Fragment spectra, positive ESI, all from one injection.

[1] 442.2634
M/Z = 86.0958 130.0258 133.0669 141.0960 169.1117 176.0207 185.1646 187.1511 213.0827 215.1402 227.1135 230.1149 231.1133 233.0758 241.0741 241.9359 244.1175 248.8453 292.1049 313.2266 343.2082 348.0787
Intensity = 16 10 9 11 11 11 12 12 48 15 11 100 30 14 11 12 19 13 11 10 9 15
ann = [C5H12N+] [C3H4N3O3+] - - - - [C10H21N2O+] - [C4H13N4O6+] [C10H19N2O3+] [C9H15N4O3+] - [C13H15N2O2+] [C8H13N2O6+] - - [C11H18NO5+] - - - - -
Interpretation: Likely formula C20H35N5O6 ([M+H]+, ion C20H36N5O6+). A better scan would help confirm this. tR 85 s.

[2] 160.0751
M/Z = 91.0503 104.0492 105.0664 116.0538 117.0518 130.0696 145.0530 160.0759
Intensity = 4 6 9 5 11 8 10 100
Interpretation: Best ion formula, uncertain: C10H10NO+. tR 121 s.

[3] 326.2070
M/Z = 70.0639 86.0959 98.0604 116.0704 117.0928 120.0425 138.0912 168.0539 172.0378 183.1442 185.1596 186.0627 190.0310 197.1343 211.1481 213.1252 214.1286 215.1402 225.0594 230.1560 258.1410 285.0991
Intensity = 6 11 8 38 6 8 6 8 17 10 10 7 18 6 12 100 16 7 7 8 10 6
ann = [C4H8N+] [C5H12N+] [C5H8NO+] [C5H10NO2+] [C6H13O2+] - [C8H12NO+] [C10H6N3+] [C10H6NO2+] - - - - [C15H17+] - - - [C10H19N2O3+] - [C15H20NO+ (CH8N2O3 lost)] - -
Interpretation: Likely formula C16H27N3O4 ([M+H]+, ion C16H28N3O4+). tR 111 s.
Chance of each structure for C16H27N3O4 [M+H]+: Ile-Pro-Pro, CCC(C)C(N)C(=O)N1CCCC1C(=O)N1CCCC1C(=O)O: 0.31; Leu-Pro-Pro, CC(C)CC(N)C(=O)N1CCCC1C(=O)N1CCCC1C(=O)O: 0.30; none of these: 0.39

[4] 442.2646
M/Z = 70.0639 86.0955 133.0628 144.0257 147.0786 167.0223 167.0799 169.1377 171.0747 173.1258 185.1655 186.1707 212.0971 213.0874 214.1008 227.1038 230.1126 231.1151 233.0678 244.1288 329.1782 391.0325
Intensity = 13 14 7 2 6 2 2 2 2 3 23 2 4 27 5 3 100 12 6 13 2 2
ann = [C4H8N+] [C5H12N+] - - - - - - - - [C10H21N2O+] - - [C9H13N2O4+] [C5H16N3O6+] - [C9H16N3O4+] - [C10H9N4O3+] [C10H18N3O4+] - -
Interpretation: Likely formula C20H35N5O6 ([M+H]+, ion C20H36N5O6+). tR 102 s.
Chance of each structure for C20H35N5O6 [M+H]+: CCC(C)C(N)C(=O)NC(C(=O)N1CCCC1C(=O)NC(CC(N)=O)C(=O)O)C(C)C (in silico): 0.10; CC(C)CC(N)C(=O)NC(C(=O)N1CCCC1C(=O)NC(CC(N)=O)C(=O)O)C(C)C (in silico): 0.05; none of these: 0.85

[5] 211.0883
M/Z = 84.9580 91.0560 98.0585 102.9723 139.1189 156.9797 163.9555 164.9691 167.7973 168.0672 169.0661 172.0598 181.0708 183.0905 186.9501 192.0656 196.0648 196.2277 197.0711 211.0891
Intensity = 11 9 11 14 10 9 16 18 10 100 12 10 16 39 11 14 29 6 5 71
ann = - [C7H7+] - - - - - - - - [C12H9O+ (CH2N2 lost)] - - [C12H11N2+ (CO lost)] - - - - [C12H9N2O+ (CH2 lost)] [precursor]
Interpretation: [M+H]+ of C13H10N2O, probably Pyocyanin, C[n+]1c2ccccc2nc2c([O-])cccc21. Class: Diazanaphthalenes. tR 96 s.
Chance of each structure for C13H10N2O [M+H]+: Pyocyanin, C[n+]1c2ccccc2nc2c([O-])cccc21: 0.82; none of these: 0.18

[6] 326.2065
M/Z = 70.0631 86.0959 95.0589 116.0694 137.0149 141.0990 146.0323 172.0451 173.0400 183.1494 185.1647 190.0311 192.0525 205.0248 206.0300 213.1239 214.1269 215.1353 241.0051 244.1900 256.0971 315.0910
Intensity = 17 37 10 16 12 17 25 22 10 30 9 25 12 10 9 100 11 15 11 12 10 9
ann = - [C5H12N+] [C5H7N2+] [C5H10NO2+] - - - - - [C10H19N2O+] [C10H21N2O+] - - - - [C10H17N2O3+] - - - [C13H26NO3+ (C3H2N2O lost)] - -
Interpretation: Likely formula C16H27N3O4 ([M+H]+, ion C16H28N3O4+). tR 115 s.
Chance of each structure for C16H27N3O4 [M+H]+: Ile-Pro-Pro, CCC(C)C(N)C(=O)N1CCCC1C(=O)N1CCCC1C(=O)O: 0.33; Leu-Pro-Pro, CC(C)CC(N)C(=O)N1CCCC1C(=O)N1CCCC1C(=O)O: 0.28; none of these: 0.39

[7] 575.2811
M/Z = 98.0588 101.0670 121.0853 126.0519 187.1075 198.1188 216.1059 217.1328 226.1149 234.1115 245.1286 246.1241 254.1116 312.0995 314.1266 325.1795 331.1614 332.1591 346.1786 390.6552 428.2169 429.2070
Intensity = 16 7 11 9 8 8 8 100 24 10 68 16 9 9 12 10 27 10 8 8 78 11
ann = - - [C5H13O3+] - [C8H15N2O3+] - - [C13H17N2O+] [C5H16N5O5+] [C13H16NO3+] [C14H17N2O2+] [C13H16N3O2+] - - - - - - - - - -
Interpretation: [M+H]+ of C27H38N6O8; a weak lead is NC(=O)CCC(NC(=O)C1CCCN1C(=O)C1CCCN1C(=O)C(N)Cc1ccccc1)C(=O)NC(CO)C(=O)O or something close to it. A better scan would help confirm this. tR 111 s.
Chance of each structure for C27H38N6O8 [M+H]+: NC(=O)CCC(NC(=O)C1CCCN1C(=O)C1CCCN1C(=O)C(N)Cc1ccccc1)C(=O)NC(CO)C(=O)O: 0.62; none of these: 0.38

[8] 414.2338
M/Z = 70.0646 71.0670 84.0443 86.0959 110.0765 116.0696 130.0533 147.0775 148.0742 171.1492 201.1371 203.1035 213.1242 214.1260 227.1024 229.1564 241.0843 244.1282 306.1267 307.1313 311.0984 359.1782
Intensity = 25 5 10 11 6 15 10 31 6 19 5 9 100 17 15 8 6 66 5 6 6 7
ann = [C4H8N+] - [C4H6NO+] [C5H12N+] - [C5H10NO2+] - [C5H11N2O3+] - [C9H19N2O+] [C13H17N2+] [C8H15N2O4+] [C10H17N2O3+] - [C10H15N2O4+] - - [C10H18N3O4+] - [C15H19N2O5+] - -
Interpretation: Likely formula C18H31N5O6 ([M+H]+, ion C18H32N5O6+). A better scan would help confirm this. tR 113 s.

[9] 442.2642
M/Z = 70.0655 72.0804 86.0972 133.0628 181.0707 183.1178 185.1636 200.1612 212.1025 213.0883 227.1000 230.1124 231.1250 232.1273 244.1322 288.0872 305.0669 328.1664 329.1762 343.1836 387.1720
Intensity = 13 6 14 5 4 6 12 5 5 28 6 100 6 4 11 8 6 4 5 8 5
ann = [C4H8N+] [C4H10N+] [C5H12N+] - - [C14H15+] - - [C9H14N3O3+] [C9H13N2O4+] - [C9H16N3O4+] - [C9H18N3O4+] - - - - - [C16H27N2O6+ (C4H9N3 lost)] -
Interpretation: Likely formula C20H35N5O6 ([M+H]+, ion C20H36N5O6+). tR 94 s.
Chance of each structure for C20H35N5O6 [M+H]+: CCC(C)C(N)C(=O)NC(C(=O)N1CCCC1C(=O)NC(CC(N)=O)C(=O)O)C(C)C (in silico): 0.10; CC(C)CC(N)C(=O)NC(C(=O)N1CCCC1C(=O)NC(CC(N)=O)C(=O)O)C(C)C (in silico): 0.05; none of these: 0.85

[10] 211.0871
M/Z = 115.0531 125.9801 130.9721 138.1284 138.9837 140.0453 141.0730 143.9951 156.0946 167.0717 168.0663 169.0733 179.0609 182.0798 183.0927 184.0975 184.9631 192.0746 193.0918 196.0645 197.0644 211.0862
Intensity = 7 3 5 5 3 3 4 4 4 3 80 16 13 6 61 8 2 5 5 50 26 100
ann = [C9H7+ (C4H4N2O lost)] - - - - - - - - - - - [C12H7N2+ (CH4O lost)] - [C12H11N2+ (CO lost)] - - - - - - [precursor]
Interpretation: Likely formula C13H10N2O ([M+H]+, ion C13H11N2O+). A better scan would help confirm this. tR 102 s.
Chance of each structure: Pyocyanin, C[n+]1c2ccccc2nc2c([O-])cccc21 as [M+H]+: 0.42; C[n+]1c2ccccc2nc2cc(O)ccc21 as [M]+: 0.04; none of these: 0.54

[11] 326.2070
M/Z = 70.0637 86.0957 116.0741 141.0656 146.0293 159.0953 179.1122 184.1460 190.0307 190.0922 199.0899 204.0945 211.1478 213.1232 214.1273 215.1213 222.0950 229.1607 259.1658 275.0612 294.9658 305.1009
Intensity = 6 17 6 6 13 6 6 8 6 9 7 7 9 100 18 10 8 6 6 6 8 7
ann = [C4H8N+] [C5H12N+] - [C6H9N2O2+] - - - - - - - - - [C10H17N2O3+] - - - - [C12H23N2O4+ (C4H5N lost)] - - -
Interpretation: Best ion formula, uncertain: C16H28N3O4+. tR 105 s.
Chance of each structure for C16H27N3O4 [M+H]+: Ile-Pro-Pro, CCC(C)C(N)C(=O)N1CCCC1C(=O)N1CCCC1C(=O)O: 0.34; Leu-Pro-Pro, CC(C)CC(N)C(=O)N1CCCC1C(=O)N1CCCC1C(=O)O: 0.12; none of these: 0.54

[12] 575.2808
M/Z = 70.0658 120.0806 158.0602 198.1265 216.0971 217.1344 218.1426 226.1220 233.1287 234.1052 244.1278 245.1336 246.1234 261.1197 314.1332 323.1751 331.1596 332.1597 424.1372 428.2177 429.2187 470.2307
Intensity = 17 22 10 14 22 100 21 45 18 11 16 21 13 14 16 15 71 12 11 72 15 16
ann = [C4H8N+] [C8H10N+] [C10H8NO+] [C14H16N+] [C8H14N3O4+] [C13H17N2O+] - [C15H16NO+] [C13H17N2O2+] [C15H12N3+] - - [C13H16N3O2+] [C9H17N4O5+] - - - - - - - [C25H32N3O6+]
Interpretation: [M+H]+ of C27H38N6O8; a weak lead is NC(=O)CCC(NC(=O)C1CCCN1C(=O)C1CCCN1C(=O)C(N)Cc1ccccc1)C(=O)NC(CO)C(=O)O or something close to it. Class: Polypeptides. A better scan would help confirm this. tR 113 s.
Chance of each structure for C27H38N6O8 [M+H]+: NC(=O)CCC(NC(=O)C1CCCN1C(=O)C1CCCN1C(=O)C(N)Cc1ccccc1)C(=O)NC(CO)C(=O)O: 0.69; none of these: 0.31

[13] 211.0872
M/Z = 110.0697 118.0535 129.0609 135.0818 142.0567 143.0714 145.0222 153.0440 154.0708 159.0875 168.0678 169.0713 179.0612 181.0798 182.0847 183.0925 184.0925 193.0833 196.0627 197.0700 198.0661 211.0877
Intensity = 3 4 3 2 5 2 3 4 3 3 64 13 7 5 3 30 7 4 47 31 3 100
ann = - - - - - - - - - - - - [C12H7N2+ (CH4O lost)] - - [C12H11N2+ (CO lost)] - - - [C12H9N2O+ (CH2 lost)] - [precursor]
Interpretation: [M+H]+ of C13H10N2O, probably Pyocyanin, C[n+]1c2ccccc2nc2c([O-])cccc21. tR 106 s.
Chance of each structure for C13H10N2O [M+H]+: Pyocyanin, C[n+]1c2ccccc2nc2c([O-])cccc21: 0.88; none of these: 0.12

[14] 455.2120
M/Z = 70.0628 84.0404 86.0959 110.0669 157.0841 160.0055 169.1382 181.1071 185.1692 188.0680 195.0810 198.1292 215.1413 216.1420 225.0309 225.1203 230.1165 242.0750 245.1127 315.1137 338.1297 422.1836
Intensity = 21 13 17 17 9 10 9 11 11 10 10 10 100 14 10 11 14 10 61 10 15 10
ann = - - [C5H12N+] - - - - - - - [C14H11O+] [C14H16N+] - - - [C6H17N4O5+] [C14H16NO2+] [C9H12N3O5+] [C10H17N2O5+] - - -
Interpretation: Likely formula C20H30N4O8 ([M+H]+, ion C20H31N4O8+). A better scan would help confirm this. tR 120 s.
Chance of each structure for C20H30N4O8 [M+H]+: CC(C)C(NC(=O)C1CCCN1C(=O)C(CCC(=O)O)NC(=O)C1CCC(=O)N1)C(=O)O (in silico): 0.20; none of these: 0.80

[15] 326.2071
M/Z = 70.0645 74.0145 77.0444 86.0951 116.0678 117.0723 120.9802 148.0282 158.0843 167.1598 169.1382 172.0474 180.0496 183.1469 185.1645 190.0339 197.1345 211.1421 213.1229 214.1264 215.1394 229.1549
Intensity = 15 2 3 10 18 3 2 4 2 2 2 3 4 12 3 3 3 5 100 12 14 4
ann = [C4H8N+] - - [C5H12N+] - - - - - - - - - - - - - [C11H19N2O2+] [C10H17N2O3+] - [C10H19N2O3+] -
Interpretation: [M+H]+ of C16H27N3O4; a weak lead is Ile-Pro-Pro, CCC(C)C(N)C(=O)N1CCCC1C(=O)N1CCCC1C(=O)O or something close to it. tR 119 s.
Chance of each structure for C16H27N3O4 [M+H]+: Ile-Pro-Pro, CCC(C)C(N)C(=O)N1CCCC1C(=O)N1CCCC1C(=O)O: 0.34; Leu-Pro-Pro, CC(C)CC(N)C(=O)N1CCCC1C(=O)N1CCCC1C(=O)O: 0.30; none of these: 0.36

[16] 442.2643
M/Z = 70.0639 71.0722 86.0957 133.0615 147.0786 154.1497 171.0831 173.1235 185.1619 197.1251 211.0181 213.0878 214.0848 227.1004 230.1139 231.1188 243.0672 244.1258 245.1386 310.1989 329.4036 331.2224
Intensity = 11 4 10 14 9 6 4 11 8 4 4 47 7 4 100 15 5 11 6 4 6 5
ann = [C4H8N+] - [C5H12N+] [C4H9N2O3+] - - - - - [C5H17N4O4+] - [C9H13N2O4+] - - [C9H16N3O4+] - - [C5H18N5O6+] [C12H21O5+] - - [C16H31N2O5+]
Interpretation: Likely formula C20H35N5O6 ([M+H]+, ion C20H36N5O6+). A better scan would help confirm this. tR 98 s.
Chance of each structure for C20H35N5O6 [M+H]+: CCC(C)C(N)C(=O)NC(C(=O)N1CCCC1C(=O)NC(CC(N)=O)C(=O)O)C(C)C (in silico): 0.08; CC(C)CC(N)C(=O)NC(C(=O)N1CCCC1C(=O)NC(CC(N)=O)C(=O)O)C(C)C (in silico): 0.04; none of these: 0.88

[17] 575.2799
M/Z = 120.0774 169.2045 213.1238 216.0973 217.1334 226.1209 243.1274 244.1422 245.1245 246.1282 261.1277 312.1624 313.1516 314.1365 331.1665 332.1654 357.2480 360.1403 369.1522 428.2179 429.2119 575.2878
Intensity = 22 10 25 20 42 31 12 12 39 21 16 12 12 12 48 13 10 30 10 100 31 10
ann = [C3H10N3O2+] - [C10H17N2O3+] [C8H14N3O4+] [C13H17N2O+] - [C6H19N4O6+] - [C9H17N4O4+] [C18H16N+] - - - - - [C22H22NO2+] - - - - - [precursor]
Interpretation: [M+H]+ of C27H38N6O8; a weak lead is NC(=O)CCC(NC(=O)C1CCCN1C(=O)C1CCCN1C(=O)C(N)Cc1ccccc1)C(=O)NC(CO)C(=O)O or something close to it. A better scan would help confirm this. tR 115 s.
Chance of each structure for C27H38N6O8 [M+H]+: NC(=O)CCC(NC(=O)C1CCCN1C(=O)C1CCCN1C(=O)C(N)Cc1ccccc1)C(=O)NC(CO)C(=O)O: 0.68; none of these: 0.32

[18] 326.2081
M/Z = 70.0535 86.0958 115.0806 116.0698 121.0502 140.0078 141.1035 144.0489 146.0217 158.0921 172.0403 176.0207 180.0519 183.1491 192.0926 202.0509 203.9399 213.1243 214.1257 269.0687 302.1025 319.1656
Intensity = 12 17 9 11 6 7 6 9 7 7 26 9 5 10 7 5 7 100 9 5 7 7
ann = - [C5H12N+] - [C5H10NO2+] [C4H9O4+] [C4H2N3O3+] [C7H13N2O+] - - [C6H12N3O2+] [C10H6NO2+] - - [C10H19N2O+] - - - [C10H17N2O3+] - - - -
Interpretation: Best ion formula, uncertain: C16H28N3O4+. tR 50 s.
Chance of each structure for C16H27N3O4 [M+H]+: Ile-Pro-Pro, CCC(C)C(N)C(=O)N1CCCC1C(=O)N1CCCC1C(=O)O: 0.35; Leu-Pro-Pro, CC(C)CC(N)C(=O)N1CCCC1C(=O)N1CCCC1C(=O)O: 0.11; none of these: 0.54

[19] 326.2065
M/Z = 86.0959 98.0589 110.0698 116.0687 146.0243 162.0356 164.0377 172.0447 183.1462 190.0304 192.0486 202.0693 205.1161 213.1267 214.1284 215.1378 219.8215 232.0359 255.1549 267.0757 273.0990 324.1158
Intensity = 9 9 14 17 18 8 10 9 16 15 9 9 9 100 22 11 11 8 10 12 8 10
ann = [C5H12N+] [C5H8NO+] [C5H8N3+] [C5H10NO2+] - - - - - - - - [C8H17N2O4+] [C15H17O+] - [C10H19N2O3+] - - - - - -
Interpretation: Best ion formula, uncertain: C16H28N3O4+. tR 113 s.
Chance of each structure for C16H27N3O4 [M+H]+: Ile-Pro-Pro, CCC(C)C(N)C(=O)N1CCCC1C(=O)N1CCCC1C(=O)O: 0.38; Leu-Pro-Pro, CC(C)CC(N)C(=O)N1CCCC1C(=O)N1CCCC1C(=O)O: 0.17; none of these: 0.45

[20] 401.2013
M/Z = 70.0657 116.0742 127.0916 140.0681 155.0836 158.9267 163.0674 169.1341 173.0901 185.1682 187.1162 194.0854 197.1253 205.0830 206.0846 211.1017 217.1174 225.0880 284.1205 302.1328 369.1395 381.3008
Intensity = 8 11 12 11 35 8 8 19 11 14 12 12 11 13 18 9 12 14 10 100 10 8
ann = [C4H8N+] - - - [C12H11+] - - [C9H17N2O+] [C7H13N2O3+] - - - [C5H17N4O4+] [C7H13N2O5+] - [C5H15N4O5+] [C9H17N2O4+] [C10H13N2O4+] - [C12H20N3O6+ (C5H9NO lost)] - -
Interpretation: Likely formula C17H28N4O7 ([M+H]+, ion C17H29N4O7+). A better scan would help confirm this. tR 50 s.
Chance of each structure for C17H28N4O7 [M+H]+: CC(C)C(N)C(=O)N1CCCC1C(=O)NCC(=O)NC(CCC(=O)O)C(=O)O (in silico): 0.16; none of these: 0.84

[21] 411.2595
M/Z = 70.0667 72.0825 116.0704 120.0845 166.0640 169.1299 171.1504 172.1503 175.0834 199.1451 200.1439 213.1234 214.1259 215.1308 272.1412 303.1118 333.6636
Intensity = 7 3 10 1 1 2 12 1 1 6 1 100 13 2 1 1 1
ann = [C4H8N+] - [C5H10NO2+] - - - [C9H19N2O+] - - [C10H19N2O2+] - [C10H17N2O3+] - - - - -
Interpretation: Likely CC(C)C(N)C(=O)NC(C(=O)N1CCCC1C(=O)N1CCCC1C(=O)O)C(C)C or a close isomer (C20H34N4O5, [M+H]+). Class: Polypeptides. tR 117 s.
Chance of each structure for C20H34N4O5 [M+H]+: CC(C)C(N)C(=O)NC(C(=O)N1CCCC1C(=O)N1CCCC1C(=O)O)C(C)C: 0.75; none of these: 0.25

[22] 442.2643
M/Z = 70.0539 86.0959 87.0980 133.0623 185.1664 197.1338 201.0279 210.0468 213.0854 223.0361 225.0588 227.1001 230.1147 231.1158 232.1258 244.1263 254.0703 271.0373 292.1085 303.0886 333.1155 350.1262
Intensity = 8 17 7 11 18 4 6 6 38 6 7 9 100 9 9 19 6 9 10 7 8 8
ann = - [C5H12N+] - [C4H9N2O3+] [C10H21N2O+] [C15H17+] - - - [C9H7N2O5+] - - [C9H16N3O4+] - - - - - - - - -
Interpretation: Likely formula C20H35N5O6 ([M+H]+, ion C20H36N5O6+). tR 96 s.
Chance of each structure for C20H35N5O6 [M+H]+: CCC(C)C(N)C(=O)NC(C(=O)N1CCCC1C(=O)NC(CC(N)=O)C(=O)O)C(C)C (in silico): 0.10; CC(C)CC(N)C(=O)NC(C(=O)N1CCCC1C(=O)NC(CC(N)=O)C(=O)O)C(C)C (in silico): 0.05; none of these: 0.85

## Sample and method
Source: Pseudomonas aeruginosa
Acquired on: microTOF LC
Preparation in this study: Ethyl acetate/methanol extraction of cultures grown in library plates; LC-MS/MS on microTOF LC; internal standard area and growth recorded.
Strain: PA14
Genotype: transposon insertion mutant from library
Extract: ethyl acetate/methanol
Dataset: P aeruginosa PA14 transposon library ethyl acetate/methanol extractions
